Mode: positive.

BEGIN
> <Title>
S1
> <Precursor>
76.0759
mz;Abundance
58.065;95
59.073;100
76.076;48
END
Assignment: Trimethylamine N-oxide, C[N+](C)(C)[O-]; C3H9NO, [M+H]+. No standard was run. Retention 342 s. Energy setting: 30.
Candidates for C3H9NO [M+H]+, with the chance of each: Trimethylamine N-oxide, C[N+](C)(C)[O-]: 0.90; none of these: 0.10
Fragment ions: 58.065 = C3H8N+ (H2O lost); 76.076 = C3H10NO+ precursor

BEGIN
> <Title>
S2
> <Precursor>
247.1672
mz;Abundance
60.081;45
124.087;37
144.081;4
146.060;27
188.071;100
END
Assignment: Composition C12H19N6+; not identified further. A better scan would help confirm this. Much of the strong signal is not assigned to this ion. The spectrum may be mixed. Retention 343 s. Energy setting: 30.

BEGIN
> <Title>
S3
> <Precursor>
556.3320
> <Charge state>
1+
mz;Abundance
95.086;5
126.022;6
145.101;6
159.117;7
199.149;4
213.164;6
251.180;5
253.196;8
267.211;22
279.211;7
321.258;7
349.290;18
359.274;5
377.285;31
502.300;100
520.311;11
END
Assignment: C29H50NO7S+; most likely C29H49NO7S as [M+H]+. No structure assigned. Retention 344 s. Energy setting: 30.
Fragment ions: 95.086 = C7H11+; 126.022 = C2H8NO3S+; 145.101 = C11H13+; 159.117 = C12H15+; 199.149 = C15H19+; 213.164 = C16H21+; 251.180 = C19H23+; 253.196 = C19H25+; 267.211 = C20H27+; 279.211 = C21H27+; 349.290 = C26H37+; 359.274 = C27H35+; 377.285 = C27H37O+; 502.300 = C29H44NO4S+ (3 H2O lost); 520.311 = C29H46NO5S+ (2 H2O lost)

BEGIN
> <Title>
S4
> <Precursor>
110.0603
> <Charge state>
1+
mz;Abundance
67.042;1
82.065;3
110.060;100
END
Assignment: C6H8NO+; most likely C6H7NO as [M+H]+. No structure assigned. Retention 344 s. Energy setting: 30.
Candidates for C6H7NO [M+H]+, with the chance of each: Cn1cccc1C=O: 0.35; 3-Hydroxy-2-methylpyridine, Cc1ncccc1O: 0.07; 6-Methyl-3-hydroxypyridine, Cc1ccc(O)cn1: 0.05; none of these: 0.53
Fragment ions: 82.065 = C5H8N+ (CO lost); 110.060 = C6H8NO+ precursor

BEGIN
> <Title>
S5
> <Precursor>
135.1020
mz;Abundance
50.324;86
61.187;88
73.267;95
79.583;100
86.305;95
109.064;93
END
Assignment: Tentative composition C6H15O3+. A better scan would help confirm this. Much of the strong signal is not assigned to this ion. Retention 345 s. Energy setting: 30.

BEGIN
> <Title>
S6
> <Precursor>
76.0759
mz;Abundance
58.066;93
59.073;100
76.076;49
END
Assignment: Trimethylamine N-oxide, C[N+](C)(C)[O-]; C3H9NO, [M+H]+. No standard was run. Likely class: Organonitrogen compounds. Retention 345 s. Energy setting: 30.
Candidates for C3H9NO [M+H]+, with the chance of each: Trimethylamine N-oxide, C[N+](C)(C)[O-]: 0.90; none of these: 0.10
Fragment ions: 58.066 = C3H8N+ (H2O lost); 76.076 = C3H10NO+ precursor

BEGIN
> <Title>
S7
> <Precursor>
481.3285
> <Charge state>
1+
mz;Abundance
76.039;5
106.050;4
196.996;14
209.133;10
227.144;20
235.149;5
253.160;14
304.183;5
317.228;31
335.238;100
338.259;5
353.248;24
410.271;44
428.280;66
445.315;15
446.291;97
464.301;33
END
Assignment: [M+NH4]+ of C26H41NO6; best candidate, uncertain: 7-oxo-glycodeoxycholate, CC(CCC(=O)NCC(=O)O)C1CCC2C3C(=O)CC4CC(O)CCC4(C)C3CC(O)C12C. Likely class: Steroids and steroid derivatives. Retention 346 s. Energy setting: 30.
Candidates for C26H41NO6 [M+NH4]+, with the chance of each: 7-oxo-glycodeoxycholate, CC(CCC(=O)NCC(=O)O)C1CCC2C3C(=O)CC4CC(O)CCC4(C)C3CC(O)C12C: 0.60; none of these: 0.40
Fragment ions: 76.039 = C2H6NO2+; 106.050 = C3H8NO3+; 209.133 = C16H17+; 227.144 = C16H19O+; 235.149 = C18H19+; 253.160 = C18H21O+; 317.228 = C24H29+; 335.238 = C24H31O+; 353.248 = C24H33O2+; 410.271 = C26H36NO3+ (H9NO3 lost); 428.280 = C26H38NO4+ (2 H2O + NH3 lost); 446.291 = C26H40NO5+ (H2O + NH3 lost); 464.301 = C26H42NO6+ (NH3 lost)

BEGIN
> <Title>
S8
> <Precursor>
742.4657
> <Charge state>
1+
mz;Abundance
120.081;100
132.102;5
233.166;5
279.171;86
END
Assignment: Low-mass fragments fit 120.081 C8H10N+. Ranked ion formulas (unconfirmed): C41H64N3O9+ (100% of fragment height). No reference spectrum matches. Retention 347 s. Energy setting: 30.

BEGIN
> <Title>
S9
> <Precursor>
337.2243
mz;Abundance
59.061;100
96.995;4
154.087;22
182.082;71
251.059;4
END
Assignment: Ranked ion formulas (unconfirmed): C17H29N4O3+ (71% of fragment height). The first would be C17H28N4O3 as [M+H]+. Under C17H29N4O3+: fragments: 182.082 C9H12NO3+, 154.087 C8H12NO2+, 59.061 C2H7N2+. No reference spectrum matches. Retention 348 s. Energy setting: 30.

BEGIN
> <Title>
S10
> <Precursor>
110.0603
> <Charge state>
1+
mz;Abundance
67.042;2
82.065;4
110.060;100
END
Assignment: C6H8NO+; most likely C6H7NO as [M+H]+. No structure assigned. Retention 348 s. Energy setting: 30.
Candidates for C6H7NO [M+H]+, with the chance of each: Cn1cccc1C=O: 0.35; 3-Hydroxy-2-methylpyridine, Cc1ncccc1O: 0.07; 6-Methyl-3-hydroxypyridine, Cc1ccc(O)cn1: 0.05; none of these: 0.53
Fragment ions: 82.065 = C5H8N+ (CO lost); 110.060 = C6H8NO+ precursor

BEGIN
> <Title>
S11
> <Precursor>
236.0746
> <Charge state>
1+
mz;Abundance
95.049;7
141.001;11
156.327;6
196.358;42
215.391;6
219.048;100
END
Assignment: Diphenylsulfone, O=S(=O)(c1ccccc1)c1ccccc1; C12H10O2S, [M+NH4]+. No standard was run. Retention 348 s. Energy setting: 30.
Candidates for C12H10O2S [M+NH4]+, with the chance of each: Diphenylsulfone, O=S(=O)(c1ccccc1)c1ccccc1: 0.95; none of these: 0.05
Fragment ions: 95.049 = C6H7O+; 141.001 = C6H5O2S+ (piece *S(=O)(=O)c1ccccc1); 219.048 = C12H11O2S+ (NH3 lost)

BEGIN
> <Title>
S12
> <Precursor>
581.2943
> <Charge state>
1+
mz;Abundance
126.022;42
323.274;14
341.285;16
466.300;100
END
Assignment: Composition C26H49N2O8S2+; not identified further. Retention 348 s. Energy setting: 30.

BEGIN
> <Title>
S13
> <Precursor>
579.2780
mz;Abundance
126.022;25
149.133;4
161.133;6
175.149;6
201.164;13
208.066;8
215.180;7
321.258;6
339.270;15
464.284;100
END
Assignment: Tentative composition C29H48KO7S+. This ion alone may not settle the call. Retention 349 s. Energy setting: 30.

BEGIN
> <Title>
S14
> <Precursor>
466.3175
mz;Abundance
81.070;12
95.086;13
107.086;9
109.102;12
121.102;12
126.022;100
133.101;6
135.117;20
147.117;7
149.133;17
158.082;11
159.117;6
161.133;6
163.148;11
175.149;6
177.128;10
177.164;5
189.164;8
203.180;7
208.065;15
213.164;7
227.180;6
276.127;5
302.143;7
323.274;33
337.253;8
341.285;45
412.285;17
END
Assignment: Tentative composition C26H44NO6+. The spectrum may be mixed. Retention 350 s. Energy setting: 30.
Fragment ions: 81.070 = C6H9+; 95.086 = C7H11+; 107.086 = C8H11+; 109.102 = C8H13+; 121.102 = C9H13+; 133.101 = C10H13+; 135.117 = C10H15+; 147.117 = C11H15+; 149.133 = C11H17+; 158.082 = C7H12NO3+; 159.117 = C12H15+; 161.133 = C12H17+; 163.148 = C12H19+; 175.149 = C13H19+; 177.128 = C12H17O+; 177.164 = C13H21+; 189.164 = C14H21+; 203.180 = C15H23+; 213.164 = C16H21+; 227.180 = C17H23+; 323.274 = C24H35+; 337.253 = C24H33O+; 341.285 = C24H37O+; 412.285 = C26H38NO3+ (3 H2O lost)

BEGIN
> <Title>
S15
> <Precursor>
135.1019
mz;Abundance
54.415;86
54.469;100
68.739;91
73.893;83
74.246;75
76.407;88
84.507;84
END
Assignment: Composition C6H15O3+; not identified further. A better scan would help confirm this. Much of the strong signal is not assigned to this ion. Retention 351 s. Energy setting: 30.

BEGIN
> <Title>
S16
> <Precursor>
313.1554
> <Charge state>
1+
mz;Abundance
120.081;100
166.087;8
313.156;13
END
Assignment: Likely Phe-Phe, NC(Cc1ccccc1)C(=O)NC(Cc1ccccc1)C(=O)O or a close isomer (C18H20N2O3, [M+H]+). Likely class: Carboxylic acids and derivatives. Retention 354 s. Energy setting: 30.
Candidates for C18H20N2O3 [M+H]+, with the chance of each: Phe-Phe, NC(Cc1ccccc1)C(=O)NC(Cc1ccccc1)C(=O)O: 0.21; Cc1ccc(NC(=O)NC(Cc2ccccc2)C(=O)O)cc1C: 0.05; none of these: 0.74
Fragment ions: 120.081 = C8H10N+; 166.087 = C9H12NO2+; 313.156 = C18H21N2O3+ precursor

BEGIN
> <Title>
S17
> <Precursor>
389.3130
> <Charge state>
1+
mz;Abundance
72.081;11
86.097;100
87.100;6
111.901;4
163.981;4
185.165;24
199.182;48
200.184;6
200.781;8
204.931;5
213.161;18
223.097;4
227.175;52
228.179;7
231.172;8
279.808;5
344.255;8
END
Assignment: C19H41N4O4+; most likely C19H37N3O4 as [M+NH4]+. No structure assigned. Retention 355 s. Energy setting: 30.
Fragment ions: 72.081 = C4H10N+; 86.097 = C5H12N+; 185.165 = C10H21N2O+; 199.182 = C11H23N2O+; 227.175 = C12H23N2O2+; 231.172 = C11H23N2O3+; 344.255 = C17H34N3O4+ (C2H7N lost)

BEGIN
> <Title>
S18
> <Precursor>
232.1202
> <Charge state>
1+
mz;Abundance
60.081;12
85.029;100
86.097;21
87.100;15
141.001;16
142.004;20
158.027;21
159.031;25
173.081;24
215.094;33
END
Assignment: Losses from the precursor: NH3 to 215.094. Low-mass fragments fit 173.081 C8H13O4+, 86.097 C5H12N+, 85.029 C4H5O2+, 60.081 C3H10N+. Formula: undetermined. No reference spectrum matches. Retention 355 s. Energy setting: 30.

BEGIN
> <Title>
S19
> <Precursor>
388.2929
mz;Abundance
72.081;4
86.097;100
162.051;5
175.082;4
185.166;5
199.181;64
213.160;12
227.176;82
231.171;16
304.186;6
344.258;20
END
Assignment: Low-mass fragments fit 86.097 C5H12N+. Formula: undetermined. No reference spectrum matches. Retention 355 s. Energy setting: 30.

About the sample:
Organism: Homo sapiens
Instrument: Thermo Q Exactive Plus Orbitrap
Study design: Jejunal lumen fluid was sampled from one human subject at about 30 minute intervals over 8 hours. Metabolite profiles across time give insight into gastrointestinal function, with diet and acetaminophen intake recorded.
Material: jejunum lumen supernatant
Time: time point 3
Method: HILIC, positive mode
Sample: factor: Time point 3
Study: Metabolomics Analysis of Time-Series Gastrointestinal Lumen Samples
